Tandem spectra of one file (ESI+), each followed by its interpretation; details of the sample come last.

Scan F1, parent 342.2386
	70.066; 18
	86.097; 9 [C5H12N+]
	120.082; 12
	132.102; 5 [C6H14NO2+]
	183.150; 5
	229.154; 100 [C11H21N2O3+]
	230.156; 7
	253.091; 4
	339.195; 3
	342.240; 4 [precursor]
Annotation?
Likely formula C17H31N3O4 ([M+H]+, ion C17H32N3O4+). This scan alone may not settle the call. RT 3.1 min.

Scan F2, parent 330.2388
	72.082; 100
	73.087; 6
	86.098; 21
	105.070; 6 [C8H9+]
	110.071; 14 [C5H8N3+]
	120.080; 8 [C8H10N+]
	121.063; 13 [C6H7N3+•]
	129.100; 10
	132.102; 17 [C6H14NO2+]
	136.074; 14
	149.059; 16 [C9H9O2+]
	171.148; 100 [C9H19N2O+]
	172.151; 7
	173.127; 15 [C8H17N2O2+]
	199.144; 9 [C10H19N2O2+]
	231.167; 21
	241.037; 5
Identity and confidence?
Likely formula C16H31N3O4 ([M+H]+, ion C16H32N3O4+). This scan alone may not settle the call. RT 2.9 min.

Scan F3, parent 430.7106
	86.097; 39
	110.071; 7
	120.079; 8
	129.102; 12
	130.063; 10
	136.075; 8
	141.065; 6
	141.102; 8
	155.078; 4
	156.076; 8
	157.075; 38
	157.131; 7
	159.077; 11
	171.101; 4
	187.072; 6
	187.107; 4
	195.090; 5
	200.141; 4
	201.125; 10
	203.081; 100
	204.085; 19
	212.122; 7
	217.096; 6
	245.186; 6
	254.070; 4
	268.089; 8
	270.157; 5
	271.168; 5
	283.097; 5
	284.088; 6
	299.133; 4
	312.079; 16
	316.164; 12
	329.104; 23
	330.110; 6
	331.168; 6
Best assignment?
By mass alone: 157.075 C10H9N2+, 141.102 C7H13N2O+, 129.102 C6H13N2O+, 86.097 C5H12N+. Commonly read as 86.097 (leucine or isoleucine immonium), though other structures fit. RT 3.2 min.

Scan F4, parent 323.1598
	124.076; 22 [C7H10NO+]
	136.075; 45 [C8H10NO+]
	137.079; 4
	164.070; 100 [C9H10NO2+]
	165.072; 9
	182.081; 14 [C9H12NO3+]
Which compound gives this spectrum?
Tentative composition C16H23N2O5+. RT 3.2 min.

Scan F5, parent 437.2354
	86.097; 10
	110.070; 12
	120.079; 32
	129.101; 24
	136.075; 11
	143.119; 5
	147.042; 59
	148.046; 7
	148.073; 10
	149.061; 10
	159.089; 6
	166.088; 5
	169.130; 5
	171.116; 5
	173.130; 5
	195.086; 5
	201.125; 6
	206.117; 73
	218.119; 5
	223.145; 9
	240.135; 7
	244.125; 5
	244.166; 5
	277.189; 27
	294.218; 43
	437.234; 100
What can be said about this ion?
By mass alone: 171.116 C13H15+, 136.075 C8H10NO+, 86.097 C5H12N+. Commonly read as 136.075 (tyrosine immonium), though other structures fit. RT 3.0 min.

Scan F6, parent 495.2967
	84.081; 2 [C5H10N+]
	98.096; 2 [C6H12N+]
	100.075; 4 [C5H10NO+]
	112.112; 6 [C7H14N+]
	129.102; 2 [C6H13N2O+]
	129.138; 4 [C7H17N2+]
	136.074; 3 [C6H8N4+•]
	155.118; 10 [C8H15N2O+]
	169.136; 2
	171.150; 1
	211.075; 1 [C14H11O2+]
	212.175; 2 [C11H22N3O+]
	213.089; 3
	225.091; 9 [C15H13O2+]
	226.094; 2
	229.200; 2
	253.084; 4 [C14H11N3O2+•]
	271.096; 3
	272.099; 1
	324.158; 3 [C20H22NO3+]
	350.175; 6 [C22H24NO3+]
	367.201; 1
	368.183; 2
	407.238; 1
	421.211; 13 [C25H29N2O4+]
	422.215; 3
	423.223; 1
	438.237; 2 [C25H32N3O4+]
	452.255; 9 [C26H34N3O4+]
	453.258; 3
	466.270; 27 [C27H36N3O4+]
	467.272; 8
	468.278; 1
	478.268; 13 [C28H36N3O4+]
	479.275; 3 [C28H37N3O4+•]
	495.297; 100 [precursor]
Identity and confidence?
Likely formula C28H38N4O4 ([M+H]+, ion C28H39N4O4+). Likely class: Macrolactams. RT 2.8 min.
Structure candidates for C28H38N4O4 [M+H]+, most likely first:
- 17% O=C1CC2NCCCNCCCCN(CCCN1)C(=O)CCc1ccc(O)c(c1)Oc1ccc2cc1 (in silico)
- 83% none of these

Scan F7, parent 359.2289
	69.071; 6 [C5H9+]
	70.067; 6
	84.083; 5
	85.042; 4
	86.097; 52
	87.055; 8 [C3H7N2O+]
	96.081; 5 [C6H10N+]
	98.024; 9 [C4H4NO2+]
	104.053; 4
	104.107; 4
	105.070; 4 [C8H9+]
	110.024; 4
	110.070; 5 [C5H8N3+]
	110.097; 7 [C7H12N+]
	120.083; 4
	124.039; 8 [C6H6NO2+]
	129.103; 6 [C6H13N2O+]
	132.079; 4
	132.102; 10 [C6H14NO2+]
	136.075; 6 [C8H10NO+]
	138.091; 14 [C8H12NO+]
	141.102; 70 [C7H13N2O+]
	142.107; 5
	155.117; 92 [C8H15N2O+]
	156.122; 7
	166.085; 11 [C7H10N4O+•]
	171.113; 7
	183.113; 37 [C9H15N2O2+]
	200.139; 100 [C9H18N3O2+]
	201.140; 10
	229.155; 37 [C11H21N2O3+]
	230.157; 4
	255.092; 8
	255.173; 4
	283.167; 4
	325.176; 5
Identity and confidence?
Likely formula C16H30N4O5 ([M+H]+, ion C16H31N4O5+). Likely class: Polypeptides. RT 3.0 min.
Structure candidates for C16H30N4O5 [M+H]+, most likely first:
- 30% Asn-Leu-Leu, CC(C)CC(NC(=O)C(CC(C)C)NC(=O)C(N)CC(N)=O)C(=O)O
- 70% none of these

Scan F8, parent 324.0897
	79.056; 3
	107.049; 100 [C7H7O+]
	108.052; 7
	203.023; 16
	218.048; 25 [C8H12NO4S+]
Best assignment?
Tentative composition C15H18NO5S+. RT 3.0 min.

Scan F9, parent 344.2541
	70.066; 29
	72.081; 23 [C4H10N+]
	84.083; 5
	86.097; 96 [C5H12N+]
	110.071; 9 [C5H8N3+]
	120.081; 12 [C8H10N+]
	129.102; 5 [C6H13N2O+]
	130.069; 5
	132.101; 7 [C6H14NO2+]
	165.017; 14
	166.069; 15
	183.033; 6
	183.150; 12 [C10H19N2O+]
	185.164; 48 [C10H21N2O+]
	204.059; 5
	210.088; 5
	211.151; 4
	213.156; 6
	215.134; 8
	229.153; 100 [C11H21N2O3+]
	230.158; 14
	237.135; 4
	242.124; 9
	245.183; 9
Best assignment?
Likely formula C17H33N3O4 ([M+H]+, ion C17H34N3O4+). This scan alone may not settle the call. RT 3.2 min.
Structure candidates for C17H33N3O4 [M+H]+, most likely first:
- 15% Leu-Val-Ile, CCC(C)C(NC(=O)C(NC(=O)C(N)CC(C)C)C(C)C)C(=O)O
- 5% Ile-Val-Leu, CCC(C)C(N)C(=O)NC(C(=O)NC(CC(C)C)C(=O)O)C(C)C
- 4% Leu-Val-Leu, CC(C)CC(N)C(=O)NC(C(=O)NC(CC(C)C)C(=O)O)C(C)C
- 4% Val-Ile-Ile, CCC(C)C(NC(=O)C(NC(=O)C(N)C(C)C)C(C)CC)C(=O)O
- 72% none of these

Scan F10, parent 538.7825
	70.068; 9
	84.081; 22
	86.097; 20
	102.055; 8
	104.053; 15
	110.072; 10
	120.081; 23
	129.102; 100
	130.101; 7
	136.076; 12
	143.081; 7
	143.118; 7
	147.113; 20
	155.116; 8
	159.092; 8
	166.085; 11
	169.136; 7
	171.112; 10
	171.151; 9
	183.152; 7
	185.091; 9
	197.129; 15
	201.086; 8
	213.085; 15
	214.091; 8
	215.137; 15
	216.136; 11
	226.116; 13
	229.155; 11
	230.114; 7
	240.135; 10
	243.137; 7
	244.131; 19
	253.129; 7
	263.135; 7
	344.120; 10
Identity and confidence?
By mass alone: 159.092 C10H11N2+, 143.118 C7H15N2O+, 143.081 C6H11N2O2+, 136.076 C8H10NO+, 129.102 C6H13N2O+, 120.081 C8H10N+, 102.055 C4H8NO2+, 86.097 C5H12N+, 84.081 C5H10N+. Commonly read as 120.081 (phenylalanine immonium), 86.097 (leucine or isoleucine immonium), 84.081 (lysine or pipecolate immonium), though other structures fit. RT 3.2 min.

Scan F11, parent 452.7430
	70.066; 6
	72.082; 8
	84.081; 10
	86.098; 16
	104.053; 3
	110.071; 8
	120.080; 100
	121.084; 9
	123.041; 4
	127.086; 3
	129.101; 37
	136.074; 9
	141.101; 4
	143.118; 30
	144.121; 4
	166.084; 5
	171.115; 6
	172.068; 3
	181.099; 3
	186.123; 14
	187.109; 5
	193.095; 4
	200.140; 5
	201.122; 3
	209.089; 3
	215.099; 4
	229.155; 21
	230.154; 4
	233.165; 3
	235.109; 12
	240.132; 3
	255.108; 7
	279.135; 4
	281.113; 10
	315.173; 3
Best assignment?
By mass alone: 143.118 C7H15N2O+, 120.080 C8H10N+, 110.071 C5H8N3+, 84.081 C5H10N+. Commonly read as 120.080 (phenylalanine immonium), though other structures fit. RT 3.3 min.

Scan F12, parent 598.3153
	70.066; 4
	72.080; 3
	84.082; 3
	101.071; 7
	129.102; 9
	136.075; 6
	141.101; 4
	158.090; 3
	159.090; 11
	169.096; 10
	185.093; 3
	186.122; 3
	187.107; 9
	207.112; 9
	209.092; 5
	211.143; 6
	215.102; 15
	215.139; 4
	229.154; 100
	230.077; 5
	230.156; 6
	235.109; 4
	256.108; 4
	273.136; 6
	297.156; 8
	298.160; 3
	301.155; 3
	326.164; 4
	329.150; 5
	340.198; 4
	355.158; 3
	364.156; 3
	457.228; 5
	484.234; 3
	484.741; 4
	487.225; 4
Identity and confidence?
By mass alone: 129.102 C6H13N2O+, 101.071 C4H9N2O+. RT 3.3 min.

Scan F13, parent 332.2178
	84.081; 9 [C5H10N+]
	86.097; 53 [C5H12N+]
	110.071; 9 [C5H8N3+]
	120.081; 19 [C8H10N+]
	128.106; 25 [C7H14NO+]
	129.102; 30 [C6H13N2O+]
	149.060; 10
	156.077; 8 [C6H10N3O2+]
	173.128; 100 [C8H17N2O2+]
	174.131; 9
	175.089; 6
	201.122; 8 [C9H17N2O3+]
	209.133; 5
	221.094; 7
	262.016; 27
Annotation?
Tentative composition C15H30N3O5+. This scan alone may not settle the call. RT 3.0 min.
Structure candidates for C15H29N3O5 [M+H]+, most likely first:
- 24% Ser-Ile-Ile, CCC(C)C(NC(=O)C(NC(=O)C(N)CO)C(C)CC)C(=O)O
- 7% Ser-Ile-Leu, CCC(C)C(NC(=O)C(N)CO)C(=O)NC(CC(C)C)C(=O)O
- 7% Ser-Leu-Leu, CC(C)CC(NC(=O)C(CC(C)C)NC(=O)C(N)CO)C(=O)O
- 6% Thr-Val-Leu, CC(C)CC(NC(=O)C(NC(=O)C(N)C(C)O)C(C)C)C(=O)O
- 5% Ser-Leu-Ile, CCC(C)C(NC(=O)C(CC(C)C)NC(=O)C(N)CO)C(=O)O
- 51% none of these

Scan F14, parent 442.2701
	72.082; 3
	107.049; 10 [C7H7O+]
	129.101; 5 [C6H13N2O+]
	147.043; 5 [C9H7O2+]
	149.059; 5 [C9H9O2+]
	205.133; 16 [C12H17N2O+]
	206.117; 100 [C12H16NO2+]
	207.121; 14
	220.134; 6 [C13H18NO2+]
	223.143; 5 [C12H19N2O2+]
	276.207; 9 [C16H26N3O+]
	277.191; 15 [C16H25N2O2+]
	278.196; 3
	294.217; 12 [C16H28N3O2+]
	425.243; 7 [C25H33N2O4+]
	442.269; 21 [precursor]
Which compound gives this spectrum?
Likely formula C25H35N3O4 ([M+H]+, ion C25H36N3O4+). Likely class: Phenols. RT 3.1 min.
Structure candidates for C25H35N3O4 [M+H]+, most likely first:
- 11% NCCCCN(CCCNC(=O)CCc1ccc(O)cc1)C(=O)CCc1ccc(O)cc1 (in silico)
- 5% O=C(CCc1ccc(O)cc1)NCCCCNCCCNC(=O)CCc1ccc(O)cc1 (in silico)
- 84% none of these

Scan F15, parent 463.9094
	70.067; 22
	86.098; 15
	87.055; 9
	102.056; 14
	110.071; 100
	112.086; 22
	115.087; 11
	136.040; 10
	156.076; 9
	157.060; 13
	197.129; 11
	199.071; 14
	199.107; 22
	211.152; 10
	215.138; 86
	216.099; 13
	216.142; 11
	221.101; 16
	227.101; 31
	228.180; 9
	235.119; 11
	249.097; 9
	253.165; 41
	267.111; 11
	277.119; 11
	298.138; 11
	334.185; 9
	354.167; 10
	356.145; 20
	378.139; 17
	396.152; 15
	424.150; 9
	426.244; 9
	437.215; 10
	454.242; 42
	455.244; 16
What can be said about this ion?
By mass alone: 157.060 C6H9N2O3+, 156.076 C6H10N3O2+, 115.087 C5H11N2O+, 110.071 C5H8N3+, 87.055 C3H7N2O+. Commonly read as 110.071 (histidine immonium), though other structures fit. RT 2.9 min.

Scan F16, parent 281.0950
	88.023; 22
	103.054; 7 [C8H7+]
	107.050; 5
	110.070; 3
	120.081; 100 [C8H10N+]
	121.082; 9
	132.080; 21 [C9H10N+]
	133.084; 3
	166.085; 11 [C9H12NO2+]
	178.085; 5 [C10H12NO2+]
	219.056; 4
Identity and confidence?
Likely 3-phenyl-2-(1,3-thiazolidine-4-carbonylamino)propanoic acid, O=C(O)C(Cc1ccccc1)NC(=O)C1CSCN1 or a close isomer (C13H16N2O3S, [M+H]+). Likely class: Carboxylic acids and derivatives. RT 2.8 min.
Structure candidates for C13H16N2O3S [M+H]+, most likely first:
- 72% 3-phenyl-2-(1,3-thiazolidine-4-carbonylamino)propanoic acid, O=C(O)C(Cc1ccccc1)NC(=O)C1CSCN1
- 28% none of these

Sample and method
Sample origin: Mus musculus
Acquired on: impact
Preparation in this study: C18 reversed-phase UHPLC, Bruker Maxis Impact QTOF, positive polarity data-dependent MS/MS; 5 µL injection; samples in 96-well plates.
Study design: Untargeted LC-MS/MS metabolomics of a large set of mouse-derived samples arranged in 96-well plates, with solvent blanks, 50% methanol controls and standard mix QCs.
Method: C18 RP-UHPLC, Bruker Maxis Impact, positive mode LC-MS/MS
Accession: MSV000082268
